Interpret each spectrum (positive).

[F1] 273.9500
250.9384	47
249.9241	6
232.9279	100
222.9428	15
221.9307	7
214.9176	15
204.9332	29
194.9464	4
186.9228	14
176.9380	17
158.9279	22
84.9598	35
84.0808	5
Reads as inorganic or metal-containing ion. Observed at 0.2 min.

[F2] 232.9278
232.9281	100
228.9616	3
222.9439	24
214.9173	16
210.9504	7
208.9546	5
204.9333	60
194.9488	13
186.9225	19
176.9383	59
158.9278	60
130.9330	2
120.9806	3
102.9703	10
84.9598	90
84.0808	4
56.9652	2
Reads as inorganic or metal-containing ion. Observed at 0.2 min.

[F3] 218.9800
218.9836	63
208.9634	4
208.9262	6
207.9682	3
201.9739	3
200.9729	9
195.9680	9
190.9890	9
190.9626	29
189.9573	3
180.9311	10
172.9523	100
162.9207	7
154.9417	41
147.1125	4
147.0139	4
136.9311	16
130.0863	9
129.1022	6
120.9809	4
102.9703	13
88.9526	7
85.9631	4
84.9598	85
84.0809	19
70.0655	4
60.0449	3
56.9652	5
Reads as inorganic or metal-containing ion. Observed at 0.2 min.

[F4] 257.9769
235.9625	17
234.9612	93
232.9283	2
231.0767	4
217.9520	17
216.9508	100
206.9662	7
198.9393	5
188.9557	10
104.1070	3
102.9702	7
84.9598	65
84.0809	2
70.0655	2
Reads as inorganic or metal-containing ion. Observed at 0.3 min.

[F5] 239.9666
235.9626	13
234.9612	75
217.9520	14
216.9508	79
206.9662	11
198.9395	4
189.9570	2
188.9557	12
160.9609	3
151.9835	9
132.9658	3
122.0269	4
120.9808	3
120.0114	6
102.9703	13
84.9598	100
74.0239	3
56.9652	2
Reads as inorganic or metal-containing ion. Observed at 0.3 min.

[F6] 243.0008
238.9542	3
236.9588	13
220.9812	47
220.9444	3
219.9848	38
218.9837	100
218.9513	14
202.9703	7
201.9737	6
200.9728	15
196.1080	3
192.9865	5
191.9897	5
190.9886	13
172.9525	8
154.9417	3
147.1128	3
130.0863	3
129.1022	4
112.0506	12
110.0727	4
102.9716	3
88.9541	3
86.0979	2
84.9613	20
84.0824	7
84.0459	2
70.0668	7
Reads as inorganic or metal-containing ion. Observed at 0.3 min.

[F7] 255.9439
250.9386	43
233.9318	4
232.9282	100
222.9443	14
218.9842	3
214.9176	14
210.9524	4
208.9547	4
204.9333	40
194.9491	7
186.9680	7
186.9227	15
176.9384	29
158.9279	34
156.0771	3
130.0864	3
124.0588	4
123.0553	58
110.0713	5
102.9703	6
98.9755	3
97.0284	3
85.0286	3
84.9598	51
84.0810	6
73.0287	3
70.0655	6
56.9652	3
Reads as inorganic or metal-containing ion. Observed at 0.3 min.

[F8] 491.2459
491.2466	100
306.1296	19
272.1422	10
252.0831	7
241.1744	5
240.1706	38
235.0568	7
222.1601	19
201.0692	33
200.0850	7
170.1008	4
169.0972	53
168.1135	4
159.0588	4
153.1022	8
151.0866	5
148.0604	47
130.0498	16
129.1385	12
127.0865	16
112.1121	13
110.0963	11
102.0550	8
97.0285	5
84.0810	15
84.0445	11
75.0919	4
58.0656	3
Low-mass fragments fit 130.0498 C5H8NO3+, 129.1385 C7H17N2+, 112.1121 C7H14N+, 110.0963 C7H12N+, 102.0550 C4H8NO2+, 97.0285 C5H5O2+, 84.0810 C5H10N+, 84.0445 C4H6NO+, 75.0919 C3H11N2+, 58.0656 C3H8N+. Observed at 0.3 min.

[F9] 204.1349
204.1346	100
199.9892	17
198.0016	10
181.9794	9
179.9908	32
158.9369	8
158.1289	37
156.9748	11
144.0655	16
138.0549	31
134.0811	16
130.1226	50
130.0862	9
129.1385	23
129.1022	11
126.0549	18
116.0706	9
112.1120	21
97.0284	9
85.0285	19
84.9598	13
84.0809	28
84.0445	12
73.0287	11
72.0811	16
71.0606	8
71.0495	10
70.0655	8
Ion formula probably C8H18N3O3+. A better scan would help confirm this. Observed at 0.3 min.
Peak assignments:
- 204.1346 C8H18N3O3+ (precursor)
- 158.1289 C7H16N3O+ loss of CH2O2
- 144.0655 C6H10NO3+ loss of C2H8N2
- 134.0811 C5H12NO3+ loss of C3H6N2
- 130.1226 C7H16NO+ loss of CH2N2O2
- 130.0862 C6H12NO2+ loss of C2H6N2O
- 129.1385 C7H17N2+ loss of CHNO3
- 129.1022 C6H13N2O+ loss of C2H5NO2
- 126.0549 C6H8NO2+ loss of C2H10N2O
- 116.0706 C5H10NO2+ loss of C3H8N2O
- 112.1120 C7H14N+ loss of CH4N2O3
- 97.0284 C5H5O2+ loss of C3H13N3O
- 85.0285 C4H5O2+ loss of C4H13N3O
- 84.0809 C5H10N+ loss of C3H8N2O3
- 84.0445 C4H6NO+ loss of C4H12N2O2
- 73.0287 C3H5O2+ loss of C5H13N3O
- 72.0811 C4H10N+ loss of C4H8N2O3
- 71.0606 C3H7N2+ loss of C5H11NO3
- 71.0495 C4H7O+ loss of C4H11N3O2
- 70.0655 C4H8N+ loss of C4H10N2O3

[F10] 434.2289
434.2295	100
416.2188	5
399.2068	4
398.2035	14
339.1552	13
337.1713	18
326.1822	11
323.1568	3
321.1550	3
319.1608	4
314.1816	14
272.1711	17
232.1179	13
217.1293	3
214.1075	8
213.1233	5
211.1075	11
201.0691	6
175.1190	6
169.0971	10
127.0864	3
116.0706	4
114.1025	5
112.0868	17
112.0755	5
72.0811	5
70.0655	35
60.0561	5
Mass differences fit H2O to 416.2188. Low-mass fragments fit 116.0706 C5H10NO2+, 114.1025 C5H12N3+, 112.0868 C5H10N3+, 72.0811 C4H10N+, 70.0655 C4H8N+. Observed at 0.3 min.

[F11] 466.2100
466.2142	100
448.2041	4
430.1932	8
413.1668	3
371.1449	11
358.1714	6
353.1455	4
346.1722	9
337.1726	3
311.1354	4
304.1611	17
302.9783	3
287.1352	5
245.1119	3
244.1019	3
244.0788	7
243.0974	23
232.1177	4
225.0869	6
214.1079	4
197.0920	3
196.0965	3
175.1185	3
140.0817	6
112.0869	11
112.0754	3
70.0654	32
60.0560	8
Low-mass fragments fit 140.0817 C6H10N3O+, 70.0654 C4H8N+. Observed at 0.3 min.

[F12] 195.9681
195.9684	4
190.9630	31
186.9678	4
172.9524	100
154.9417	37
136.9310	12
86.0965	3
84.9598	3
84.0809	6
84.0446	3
Reads as inorganic or metal-containing ion. Observed at 0.3 min.

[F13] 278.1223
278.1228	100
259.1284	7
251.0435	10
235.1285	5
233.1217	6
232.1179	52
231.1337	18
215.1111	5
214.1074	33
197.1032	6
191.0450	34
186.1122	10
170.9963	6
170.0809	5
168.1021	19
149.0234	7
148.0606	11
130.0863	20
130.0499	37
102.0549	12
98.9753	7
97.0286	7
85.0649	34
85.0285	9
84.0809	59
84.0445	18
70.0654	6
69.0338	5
C11H20NO7+; most likely C11H19NO7 as [M+H]+. No structure assigned. A better scan would help confirm this. Observed at 0.3 min.
Peak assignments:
- 278.1228 C11H20NO7+ (precursor)
- 232.1179 C10H18NO5+ loss of CH2O2
- 214.1074 C10H16NO4+ loss of CH2O2 + H2O
- 186.1122 C9H16NO3+ loss of C2H4O4
- 170.0809 C8H12NO3+ loss of C3H8O4
- 168.1021 C9H14NO2+ loss of C2H6O5
- 149.0234 C8H5O3+ loss of C3H15NO4
- 148.0606 C5H10NO4+ loss of C6H10O3
- 130.0863 C6H12NO2+ loss of C5H8O5
- 130.0499 C5H8NO3+ loss of C6H12O4
- 102.0549 C4H8NO2+ loss of C7H12O5
- 97.0286 C5H5O2+ loss of C6H15NO5
- 85.0649 C5H9O+ loss of C6H11NO6
- 85.0285 C4H5O2+ loss of C7H15NO5
- 84.0809 C5H10N+ loss of C6H10O7
- 84.0445 C4H6NO+ loss of C7H14O6
- 70.0654 C4H8N+
- 69.0338 C4H5O+
Possible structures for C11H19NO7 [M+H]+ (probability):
- O=C(CN1CCCC1C(=O)O)C(O)C(O)C(O)CO: 0.19
- N-(1-Deoxy-1-fructosyl)proline, O=C(O)C1CCCN1CC1(O)OC(CO)C(O)C1O: 0.12
- O=C(O)C1CCCN1CC1(O)OCC(O)C(O)C1O: 0.09
- O=C(OCC1(O)OC(CO)C(O)C1O)C1CCCN1: 0.03
- O=CC(OC(=O)C1CCCN1)C(O)C(O)C(O)CO: 0.03
- none of these: 0.54

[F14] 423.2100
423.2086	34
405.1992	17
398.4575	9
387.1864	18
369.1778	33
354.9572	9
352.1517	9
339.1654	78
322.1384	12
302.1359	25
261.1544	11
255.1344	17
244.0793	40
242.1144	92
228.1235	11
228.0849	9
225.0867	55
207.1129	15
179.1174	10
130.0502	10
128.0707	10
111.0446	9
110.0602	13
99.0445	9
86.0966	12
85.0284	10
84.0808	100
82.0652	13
C16H31N4O9+; most likely C16H30N4O9 as [M+H]+. No structure assigned. Observed at 0.3 min.
Peak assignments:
- 423.2086 C16H31N4O9+ (precursor)
- 405.1992 C16H29N4O8+ loss of H2O
- 387.1864 C16H27N4O7+ loss of 2 H2O
- 369.1778 C16H25N4O6+ loss of 3 H2O
- 352.1517 C16H22N3O6+ loss of H9NO3
- 322.1384 C15H20N3O5+ loss of CH11NO4
- 261.1544 C10H21N4O4+ loss of C6H10O5
- 255.1344 C12H19N2O4+ loss of C4H12N2O5
- 242.1144 C10H16N3O4+ loss of C6H15NO5
- 228.1235 C11H18NO4+ loss of C5H13N3O5
- 225.0867 C10H13N2O4+ loss of C6H18N2O5
- 207.1129 C11H15N2O2+
- 179.1174 C10H15N2O+
- 130.0502 C5H8NO3+
- 128.0707 C6H10NO2+
- 111.0446 C6H7O2+
- 110.0602 C6H8NO+
- 99.0445 C5H7O2+
- 86.0966 C5H12N+
- 85.0284 C4H5O2+
- 84.0808 C5H10N+
- 82.0652 C5H8N+
Possible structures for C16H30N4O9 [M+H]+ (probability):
- NC(=O)CC(NC(=O)C(N)CCCCNCC(=O)C(O)C(O)C(O)CO)C(=O)O (in silico): 0.17
- none of these: 0.83

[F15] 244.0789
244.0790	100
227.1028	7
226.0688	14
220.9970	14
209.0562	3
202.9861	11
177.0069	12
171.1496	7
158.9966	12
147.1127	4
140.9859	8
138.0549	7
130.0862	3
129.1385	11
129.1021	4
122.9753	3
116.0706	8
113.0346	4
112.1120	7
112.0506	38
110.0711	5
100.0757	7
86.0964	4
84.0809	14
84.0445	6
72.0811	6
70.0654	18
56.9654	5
The ion is C8H15NNaO6+. A better scan would help confirm this. Observed at 0.3 min.

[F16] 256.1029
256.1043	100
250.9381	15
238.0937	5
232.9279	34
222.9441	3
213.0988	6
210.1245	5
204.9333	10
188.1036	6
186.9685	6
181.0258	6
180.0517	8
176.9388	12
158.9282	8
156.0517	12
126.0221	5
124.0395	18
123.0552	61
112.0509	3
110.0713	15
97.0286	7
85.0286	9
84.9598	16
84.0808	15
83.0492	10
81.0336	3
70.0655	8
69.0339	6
Ion formula probably C9H14N5O4+. Observed at 0.3 min.
Peak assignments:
- 256.1043 C9H14N5O4+ (precursor)
- 238.0937 C9H12N5O3+ loss of H2O
- 213.0988 C8H13N4O3+ loss of HNCO
- 188.1036 C7H14N3O3+ loss of C2N2O
- 180.0517 C6H6N5O2+ loss of C3H8O2
- 124.0395 C6H6NO2+ loss of C3H8N4O2
- 123.0552 C6H7N2O+ loss of C3H7N3O3
- 112.0509 C4H6N3O+ loss of C5H8N2O3
- 110.0713 C5H8N3+ loss of C4H6N2O4
- 97.0286 C5H5O2+ loss of C4H9N5O2
- 85.0286 C4H5O2+ loss of C5H9N5O2
- 84.0808 C5H10N+ loss of C4H4N4O4
- 83.0492 C5H7O+ loss of C4H7N5O3
- 81.0336 C5H5O+ loss of C4H9N5O3
- 70.0655 C4H8N+ loss of C5H6N4O4
- 69.0339 C4H5O+ loss of C5H9N5O3

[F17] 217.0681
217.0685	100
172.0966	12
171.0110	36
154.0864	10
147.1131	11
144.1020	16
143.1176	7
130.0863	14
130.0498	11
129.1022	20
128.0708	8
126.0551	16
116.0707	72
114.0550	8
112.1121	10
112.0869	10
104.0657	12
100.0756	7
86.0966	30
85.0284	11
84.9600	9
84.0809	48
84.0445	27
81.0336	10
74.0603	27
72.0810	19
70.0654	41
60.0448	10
Low-mass fragments fit 126.0551 C6H8NO2+, 114.0550 C5H8NO2+, 84.0445 C4H6NO+, 81.0336 C5H5O+, 74.0603 C3H8NO+, 70.0654 C4H8N+, 60.0448 C2H6NO+. Observed at 0.3 min.

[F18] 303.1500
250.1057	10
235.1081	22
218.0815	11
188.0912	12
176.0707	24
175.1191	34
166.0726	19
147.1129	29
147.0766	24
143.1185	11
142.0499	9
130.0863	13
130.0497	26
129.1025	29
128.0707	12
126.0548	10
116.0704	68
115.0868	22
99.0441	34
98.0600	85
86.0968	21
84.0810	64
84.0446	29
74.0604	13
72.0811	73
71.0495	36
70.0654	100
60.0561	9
Low-mass fragments fit 147.1129 C6H15N2O2+, 147.0766 C5H11N2O3+, 143.1185 C7H15N2O+, 142.0499 C6H8NO3+, 130.0497 C5H8NO3+, 129.1025 C6H13N2O+, 128.0707 C6H10NO2+, 116.0704 C5H10NO2+, 115.0868 C5H11N2O+, 86.0968 C5H12N+, 84.0810 C5H10N+, 84.0446 C4H6NO+, 74.0604 C3H8NO+, 72.0811 C4H10N+, 71.0495 C4H7O+, 70.0654 C4H8N+. Observed at 0.3 min.

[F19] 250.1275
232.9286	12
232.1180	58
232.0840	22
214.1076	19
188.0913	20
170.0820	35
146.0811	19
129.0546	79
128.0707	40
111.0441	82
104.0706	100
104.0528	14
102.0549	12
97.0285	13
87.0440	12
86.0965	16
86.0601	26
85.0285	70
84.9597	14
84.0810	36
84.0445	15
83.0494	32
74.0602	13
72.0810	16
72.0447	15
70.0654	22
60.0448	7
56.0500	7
C10H20NO6+; most likely C10H19NO6 as [M+H]+. No structure assigned. A better scan would help confirm this. Observed at 0.4 min.
Peak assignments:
- 232.1180 C10H18NO5+ loss of H2O
- 214.1076 C10H16NO4+ loss of 2 H2O
- 188.0913 C8H14NO4+ loss of C2H6O2
- 170.0820 C8H12NO3+ loss of C2H8O3
- 146.0811 C6H12NO3+ loss of C4H8O3
- 129.0546 C6H9O3+ loss of C4H11NO3
- 128.0707 C6H10NO2+ loss of C4H10O4
- 111.0441 C6H7O2+ loss of C4H13NO4
- 104.0706 C4H10NO2+ loss of C6H10O4
- 102.0549 C4H8NO2+ loss of C6H12O4
- 97.0285 C5H5O2+ loss of C5H15NO4
- 87.0440 C4H7O2+ loss of C6H13NO4
- 86.0965 C5H12N+ loss of C5H8O6
- 86.0601 C4H8NO+ loss of C6H12O5
- 85.0285 C4H5O2+ loss of C6H15NO4
- 84.0810 C5H10N+ loss of C5H10O6
- 84.0445 C4H6NO+ loss of C6H14O5
- 83.0494 C5H7O+ loss of C5H13NO5
- 74.0602 C3H8NO+ loss of C7H12O5
- 72.0810 C4H10N+ loss of C6H10O6
- 72.0447 C3H6NO+ loss of C7H14O5
- 70.0654 C4H8N+ loss of C6H12O6
- 60.0448 C2H6NO+ loss of C8H14O5
- 56.0500 C3H6N+ loss of C7H14O6
Possible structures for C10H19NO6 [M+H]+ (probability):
- Conagenin, CC(O)C(C)C(O)C(=O)NC(C)(CO)C(=O)O: 0.27
- none of these: 0.73

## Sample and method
Source: Mus musculus
MS platform: Q Exactive
Preparation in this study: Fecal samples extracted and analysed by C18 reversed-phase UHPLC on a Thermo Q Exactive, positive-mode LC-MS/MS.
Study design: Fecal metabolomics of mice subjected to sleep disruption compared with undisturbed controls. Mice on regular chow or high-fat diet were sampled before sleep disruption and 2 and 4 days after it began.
Strain: C57BL/6N
Medium: high-fat diet
Material: feces
Time: before sleep disruption
Treatment: sleep disruption
Method: C18 RP UHPLC, Q Exactive, positive mode
Latitude and longitude as deposited: 42.06 N, 87.67 W
Project: ONR MouseStudy
Repository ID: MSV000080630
